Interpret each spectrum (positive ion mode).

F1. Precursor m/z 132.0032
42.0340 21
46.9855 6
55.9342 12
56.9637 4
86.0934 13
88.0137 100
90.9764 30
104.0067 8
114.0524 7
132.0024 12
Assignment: Reads as inorganic or metal-containing ion. This scan alone may not settle the call. RT = 1.7 min

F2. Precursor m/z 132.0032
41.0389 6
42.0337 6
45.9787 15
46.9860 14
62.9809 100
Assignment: Reads as inorganic or metal-containing ion. RT = 1.7 min

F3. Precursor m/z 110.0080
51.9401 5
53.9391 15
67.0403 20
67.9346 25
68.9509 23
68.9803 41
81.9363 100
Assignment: Reads as inorganic or metal-containing ion. RT = 1.7 min

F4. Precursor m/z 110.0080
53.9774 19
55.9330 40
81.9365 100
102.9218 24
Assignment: Reads as inorganic or metal-containing ion. This scan alone may not settle the call. RT = 1.7 min

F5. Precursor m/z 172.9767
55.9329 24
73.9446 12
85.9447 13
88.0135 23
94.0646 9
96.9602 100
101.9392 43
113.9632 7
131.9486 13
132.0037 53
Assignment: Reads as inorganic or metal-containing ion. RT = 1.7 min

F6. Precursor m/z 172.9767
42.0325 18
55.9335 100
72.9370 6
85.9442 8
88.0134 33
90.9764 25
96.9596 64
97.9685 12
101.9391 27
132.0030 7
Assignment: Reads as inorganic or metal-containing ion. RT = 1.7 min

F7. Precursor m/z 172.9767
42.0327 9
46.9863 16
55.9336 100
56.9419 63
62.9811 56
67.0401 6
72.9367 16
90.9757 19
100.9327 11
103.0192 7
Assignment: Reads as inorganic or metal-containing ion. RT = 1.7 min

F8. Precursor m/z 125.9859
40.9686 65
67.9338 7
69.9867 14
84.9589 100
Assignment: Likely calcium adduct ion: CaC3H4NO2+. RT = 1.8 min

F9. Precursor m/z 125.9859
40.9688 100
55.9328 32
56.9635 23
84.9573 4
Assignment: Reads as inorganic or metal-containing ion. RT = 1.8 min

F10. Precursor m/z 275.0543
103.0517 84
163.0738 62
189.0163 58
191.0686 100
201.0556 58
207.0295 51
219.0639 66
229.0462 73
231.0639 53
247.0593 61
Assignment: Likely formula C14H10O6 ([M+H]+, ion C14H11O6+). This scan alone may not settle the call. RT = 1.8 min.
Peaks:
m/z 191.0686 C11H11O3+ loss of C3O3
m/z 201.0556 C12H9O3+ loss of C2H2O3
m/z 207.0295 C10H7O5+ loss of C4H4O
m/z 219.0639 C12H11O4+ loss of C2O2
m/z 229.0462 C13H9O4+ loss of CH2O2
m/z 231.0639 C13H11O4+ loss of CO2
m/z 247.0593 C13H11O5+ loss of CO
Chance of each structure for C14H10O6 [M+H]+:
Myxotrichin D, Cc1cc(=O)c2c(o1)-c1c(cc(O)cc1C(=O)O)OC2 (0.10)
Phenicin, CC1=CC(=O)C(C2=C(O)C(=O)C(C)=CC2=O)=C(O)C1=O (0.09)
Rubrocashmeriquinone, CC1=CC(=O)C2C(=O)C3=C(O)C=C(O)C(=O)C3=CC2O1 (0.07)
CC1=C(C2=C(C)C(=O)C(=O)C=C2O)C(O)=CC(=O)C1=O (0.04)
3,4,8,9-tetrahydroxy-1-methylbenzo[c]chromen-6-one, Cc1cc(O)c(O)c2oc(=O)c3cc(O)c(O)cc3c12 (0.03)
other (0.67)

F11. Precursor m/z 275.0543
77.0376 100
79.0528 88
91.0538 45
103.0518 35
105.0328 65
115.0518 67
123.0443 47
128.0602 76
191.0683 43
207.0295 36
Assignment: Tentative composition C14H11O6+. RT = 1.8 min.
Peaks:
m/z 77.0376 C6H5+ loss of C8H6O6
m/z 79.0528 C6H7+ loss of C8H4O6
m/z 91.0538 C7H7+ loss of C7H4O6
m/z 105.0328 C7H5O+ loss of C7H6O5
m/z 123.0443 C7H7O2+ loss of C7H4O4
m/z 191.0683 C11H11O3+ loss of C3O3
m/z 207.0295 C10H7O5+ loss of C4H4O

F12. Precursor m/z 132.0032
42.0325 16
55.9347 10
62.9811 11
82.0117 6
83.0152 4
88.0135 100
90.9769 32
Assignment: Reads as inorganic or metal-containing ion. This scan alone may not settle the call. RT = 1.8 min

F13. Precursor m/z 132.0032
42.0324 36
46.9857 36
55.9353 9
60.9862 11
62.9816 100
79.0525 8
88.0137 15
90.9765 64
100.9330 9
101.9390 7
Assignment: Reads as inorganic or metal-containing ion. RT = 1.8 min

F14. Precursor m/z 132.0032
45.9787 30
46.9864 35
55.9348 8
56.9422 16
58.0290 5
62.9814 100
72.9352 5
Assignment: Reads as inorganic or metal-containing ion. RT = 1.8 min

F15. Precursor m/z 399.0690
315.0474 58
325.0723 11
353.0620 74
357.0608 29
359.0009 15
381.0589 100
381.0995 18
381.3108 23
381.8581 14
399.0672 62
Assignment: Tentative composition C20H15O9+. RT = 1.8 min.
Peaks:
m/z 315.0474 C16H11O7+ loss of C4H4O2
m/z 325.0723 C18H13O6+ loss of C2H2O3
m/z 353.0620 C19H13O7+ loss of CH2O2
m/z 357.0608 C18H13O8+ loss of C2H2O
m/z 381.0589 C20H13O8+ loss of H2O
m/z 399.0672 C20H15O9+ (precursor)
Chance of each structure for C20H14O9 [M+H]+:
Paeciloquinone F, CC12CCC(C(=O)O)(O1)c1c(cc3c(c1O)C(=O)c1c(O)cc(O)cc1C3=O)O2 (0.16)
other (0.84)

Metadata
Source: Penicillium atrosanguineum
Acquired on: 6545 Q-TOF LC/MS
Preparation in this study: Cultures grown 11 days at 25 C, extracted with methanol or diluted in acetonitrile, analysed by LC-MS on an Agilent 6545 Q-TOF.
Extract: methanol 1:1
Genotype: wild type
Time: 11 days
Strain: 34669
Medium: MEA-OX
Study: Phoenicin switch: Penicillium atrosanguineum on various growth media dataset 2
Keywords: Penicillium, phoenicin
